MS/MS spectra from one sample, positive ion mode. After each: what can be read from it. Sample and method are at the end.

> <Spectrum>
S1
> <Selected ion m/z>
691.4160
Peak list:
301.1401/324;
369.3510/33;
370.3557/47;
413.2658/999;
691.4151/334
Best ion formula, uncertain: C40H60NaO8+. Observed at 699 s.
Peak assignments: 301.1401 C16H22NaO4+; 691.4151 C40H60NaO8+ precursor

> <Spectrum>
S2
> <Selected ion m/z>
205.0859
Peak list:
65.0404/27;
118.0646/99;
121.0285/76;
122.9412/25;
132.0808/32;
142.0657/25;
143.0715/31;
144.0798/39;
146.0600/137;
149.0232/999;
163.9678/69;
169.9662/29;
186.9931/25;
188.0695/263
Composition C12H13O3+; not identified further. Class: Benzene and substituted derivatives. Observed at 703 s.
Chance of each structure for C12H14O4 [M+H-H2O]+: 0.23 Monobutyl phthalate, CCCCOC(=O)c1ccccc1C(=O)O; 0.77 not listed
Peak assignments: 121.0285 C7H5O2+ loss of C5H8O; 149.0232 C8H5O3+ loss of C4H8

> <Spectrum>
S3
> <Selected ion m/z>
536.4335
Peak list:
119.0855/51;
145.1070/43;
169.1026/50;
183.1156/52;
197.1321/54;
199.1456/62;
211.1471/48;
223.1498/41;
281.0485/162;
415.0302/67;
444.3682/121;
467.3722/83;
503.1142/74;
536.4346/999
Low-mass fragments fit 119.0855 C9H11+. Observed at 566 s.

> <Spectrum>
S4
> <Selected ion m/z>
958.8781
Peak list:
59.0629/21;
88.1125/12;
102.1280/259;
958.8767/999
Best ion formula, uncertain: C61H116NO6+. Observed at 626 s.

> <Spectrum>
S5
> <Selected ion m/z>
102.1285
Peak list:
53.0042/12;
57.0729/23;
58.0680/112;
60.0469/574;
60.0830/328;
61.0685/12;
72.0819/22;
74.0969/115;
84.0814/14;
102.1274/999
Best ion formula, uncertain: C6H16N+. Observed at 682 s.

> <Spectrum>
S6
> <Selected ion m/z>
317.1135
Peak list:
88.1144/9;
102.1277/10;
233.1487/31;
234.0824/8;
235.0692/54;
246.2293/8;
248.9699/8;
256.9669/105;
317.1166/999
Best ion formula, uncertain: C16H22KO4+. Another ion of the same compound would help confirm this. Observed at 682 s.

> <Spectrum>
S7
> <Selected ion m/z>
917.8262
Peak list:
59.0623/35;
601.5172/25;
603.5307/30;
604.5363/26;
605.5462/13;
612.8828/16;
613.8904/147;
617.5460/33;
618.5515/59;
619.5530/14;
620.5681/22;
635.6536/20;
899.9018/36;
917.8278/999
Composition C57H109N2O6+; not identified further. Another ion of the same compound would help confirm this. Observed at 638 s.

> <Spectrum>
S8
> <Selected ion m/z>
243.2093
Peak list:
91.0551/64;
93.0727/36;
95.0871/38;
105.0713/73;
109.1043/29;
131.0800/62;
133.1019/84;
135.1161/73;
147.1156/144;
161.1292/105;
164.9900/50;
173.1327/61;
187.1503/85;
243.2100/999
Composition C18H27+; not identified further. This scan alone may not settle the call. Observed at 642 s.

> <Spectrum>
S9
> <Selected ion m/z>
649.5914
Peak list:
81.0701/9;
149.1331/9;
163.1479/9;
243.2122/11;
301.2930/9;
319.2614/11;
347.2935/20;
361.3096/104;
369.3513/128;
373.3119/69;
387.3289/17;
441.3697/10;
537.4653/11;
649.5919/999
A weak lead: CE 18:2, C45H76O2, [M+H]+. Observed at 642 s.
Peak assignments: 81.0701 C6H9+; 149.1331 C11H17+; 163.1479 C12H19+; 319.2614 C21H35O2+; 347.2935 C23H39O2+; 361.3096 C24H41O2+; 369.3513 C27H45+; 373.3119 C25H41O2+; 441.3697 C30H49O2+; 537.4653 C37H61O2+; 649.5919 C45H77O2+ precursor

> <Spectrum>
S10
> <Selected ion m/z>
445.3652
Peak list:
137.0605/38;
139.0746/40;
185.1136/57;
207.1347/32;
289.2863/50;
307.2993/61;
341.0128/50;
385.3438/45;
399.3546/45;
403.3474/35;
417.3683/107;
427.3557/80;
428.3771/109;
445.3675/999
Composition C29H49O3+; not identified further. This scan alone may not settle the call. Observed at 681 s.

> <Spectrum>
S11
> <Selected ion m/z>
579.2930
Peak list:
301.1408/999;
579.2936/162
Best ion formula, uncertain: C32H44NaO8+. This scan alone may not settle the call. Observed at 673 s.
Peak assignments: 301.1408 C16H22NaO4+; 579.2936 C32H44NaO8+ precursor

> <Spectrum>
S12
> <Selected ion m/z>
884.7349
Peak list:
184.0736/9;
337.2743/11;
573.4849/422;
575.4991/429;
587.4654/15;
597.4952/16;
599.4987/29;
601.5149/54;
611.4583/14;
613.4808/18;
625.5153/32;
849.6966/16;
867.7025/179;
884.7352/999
Composition C55H98NO7+; not identified further. Class: Glycerolipids. Observed at 570 s.
Peak assignments: 573.4849 C37H65O4+; 601.5149 C39H69O4+; 613.4808 C39H65O5+; 625.5153 C41H69O4+; 867.7025 C55H95O7+ loss of NH3; 884.7352 C55H98NO7+ precursor

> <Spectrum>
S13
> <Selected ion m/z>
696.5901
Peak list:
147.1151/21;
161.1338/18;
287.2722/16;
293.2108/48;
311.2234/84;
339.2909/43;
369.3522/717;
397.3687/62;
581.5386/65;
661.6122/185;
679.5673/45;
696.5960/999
C45H78NO4+; most likely C45H74O4 as [M+NH4]+. No structure assigned. Class: Steroids and steroid derivatives. Observed at 557 s.
Peak assignments: 293.2108 C18H29O3+; 339.2909 C21H39O3+; 369.3522 C27H45+; 397.3687 C25H49O3+; 679.5673 C45H75O4+ loss of NH3; 696.5960 C45H78NO4+ precursor

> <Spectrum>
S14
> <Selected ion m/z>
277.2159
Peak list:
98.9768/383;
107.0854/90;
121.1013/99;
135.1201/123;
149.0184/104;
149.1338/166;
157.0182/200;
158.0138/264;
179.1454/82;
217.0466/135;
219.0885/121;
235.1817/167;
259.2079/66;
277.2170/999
Best ion formula, uncertain: C18H29O2+. Some main peaks are unassigned, so the spectrum may be mixed. Observed at 566 s.

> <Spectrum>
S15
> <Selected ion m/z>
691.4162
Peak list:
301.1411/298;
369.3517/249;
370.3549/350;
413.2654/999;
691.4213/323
Best ion formula, uncertain: C40H60NaO8+. Observed at 666 s.
Peak assignments: 301.1411 C16H22NaO4+; 369.3517 C27H45+; 413.2654 C24H38NaO4+; 691.4213 C40H60NaO8+ precursor

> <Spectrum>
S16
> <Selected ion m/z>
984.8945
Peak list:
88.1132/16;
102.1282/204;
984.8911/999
Best ion formula, uncertain: C63H118NO6+. Class: Glycerolipids. This scan alone may not settle the call. Observed at 628 s.

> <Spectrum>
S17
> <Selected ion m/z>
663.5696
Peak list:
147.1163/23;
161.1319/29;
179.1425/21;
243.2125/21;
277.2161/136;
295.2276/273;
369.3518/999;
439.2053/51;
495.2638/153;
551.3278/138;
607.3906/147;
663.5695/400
C45H75O3+; most likely C45H74O3 as [M+H]+. No structure assigned. Class: Steroids and steroid derivatives. Observed at 567 s.
Chance of each structure for C45H74O3 [M+H]+: 0.14 CCCCCc1oc(CCCCCCC(=O)OC2CCC3(C)C(=CCC4C3CCC3(C)C(C(C)CCCC(C)C)CCC43)C2)c(C)c1C; 0.86 not listed
Peak assignments: 277.2161 C18H29O2+; 295.2276 C18H31O3+; 369.3518 C27H45+; 663.5695 C45H75O3+ precursor

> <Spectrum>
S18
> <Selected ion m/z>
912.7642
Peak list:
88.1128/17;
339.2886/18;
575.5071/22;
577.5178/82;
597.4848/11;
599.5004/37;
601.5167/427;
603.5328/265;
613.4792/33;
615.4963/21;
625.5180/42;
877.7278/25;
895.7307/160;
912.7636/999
Best ion formula, uncertain: C57H102NO7+. Observed at 590 s.
Peak assignments: 339.2886 C21H39O3+; 577.5178 C37H69O4+; 599.5004 C39H67O4+; 601.5167 C39H69O4+; 603.5328 C39H71O4+; 613.4792 C39H65O5+; 615.4963 C39H67O5+; 625.5180 C41H69O4+; 877.7278 C57H97O6+ loss of H2O + NH3; 912.7636 C57H102NO7+ precursor

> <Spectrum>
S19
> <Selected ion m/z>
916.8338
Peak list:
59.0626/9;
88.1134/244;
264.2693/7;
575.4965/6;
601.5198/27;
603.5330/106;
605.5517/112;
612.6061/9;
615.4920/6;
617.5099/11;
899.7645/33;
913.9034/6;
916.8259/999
Composition C58H110NO6+; not identified further. Observed at 610 s.

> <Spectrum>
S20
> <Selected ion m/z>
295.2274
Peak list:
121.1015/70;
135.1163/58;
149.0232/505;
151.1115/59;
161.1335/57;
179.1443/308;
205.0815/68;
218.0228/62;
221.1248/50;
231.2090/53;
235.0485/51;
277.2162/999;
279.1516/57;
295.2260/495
Composition C18H31O3+; not identified further. This scan alone may not settle the call. Observed at 566 s.
Peak assignments: 121.1015 C9H13+; 135.1163 C10H15+; 151.1115 C10H15O+; 277.2162 C18H29O2+ loss of H2O; 295.2260 C18H31O3+ precursor

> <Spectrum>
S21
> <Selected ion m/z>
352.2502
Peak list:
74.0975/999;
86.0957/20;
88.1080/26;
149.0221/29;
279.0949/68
Best ion formula, uncertain: C20H34NO4+. This scan alone may not settle the call. Observed at 672 s.

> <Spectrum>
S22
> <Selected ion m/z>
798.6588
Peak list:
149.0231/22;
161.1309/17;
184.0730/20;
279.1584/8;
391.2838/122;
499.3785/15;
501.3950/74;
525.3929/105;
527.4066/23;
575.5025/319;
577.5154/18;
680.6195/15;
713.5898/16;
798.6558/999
Best ion formula, uncertain: C50H88NO6+. Observed at 563 s.
Peak assignments: 149.0231 C8H5O3+; 391.2838 C24H39O4+; 499.3785 C32H51O4+; 501.3950 C32H53O4+; 525.3929 C34H53O4+; 527.4066 C34H55O4+; 575.5025 C37H67O4+; 577.5154 C37H69O4+; 680.6195 C42H82NO5+; 713.5898 C49H77O3+ loss of CH11NO3; 798.6558 C50H88NO6+ precursor

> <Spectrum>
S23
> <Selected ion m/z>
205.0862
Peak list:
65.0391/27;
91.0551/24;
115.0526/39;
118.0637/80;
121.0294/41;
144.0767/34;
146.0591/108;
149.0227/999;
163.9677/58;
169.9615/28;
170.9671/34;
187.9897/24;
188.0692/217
[M+H-H2O]+ of C12H14O4; best candidate, uncertain: Monobutyl phthalate, CCCCOC(=O)c1ccccc1C(=O)O. This scan alone may not settle the call. Observed at 664 s.
Chance of each structure for C12H14O4 [M+H-H2O]+: 0.59 Monobutyl phthalate, CCCCOC(=O)c1ccccc1C(=O)O; 0.41 not listed
Peak assignments: 121.0294 C7H5O2+ loss of C5H8O; 149.0227 C8H5O3+ loss of C4H8

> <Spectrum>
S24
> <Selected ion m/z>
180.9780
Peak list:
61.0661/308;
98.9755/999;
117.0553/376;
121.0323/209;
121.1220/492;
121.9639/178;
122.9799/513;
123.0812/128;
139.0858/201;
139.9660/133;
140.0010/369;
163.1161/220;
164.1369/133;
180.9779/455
Likely inorganic or metal-containing ion. Observed at 688 s.

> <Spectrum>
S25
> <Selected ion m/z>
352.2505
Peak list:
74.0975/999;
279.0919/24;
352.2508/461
Composition C20H34NO4+; not identified further. This scan alone may not settle the call. Observed at 701 s.

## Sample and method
Run type: pooled QC
Method: QTOF positive mode
Study: Metabolomics Workbench ST000683 - GNPS - Untargeted Lipidomics for hepatic lipid profile wild type versus knockout
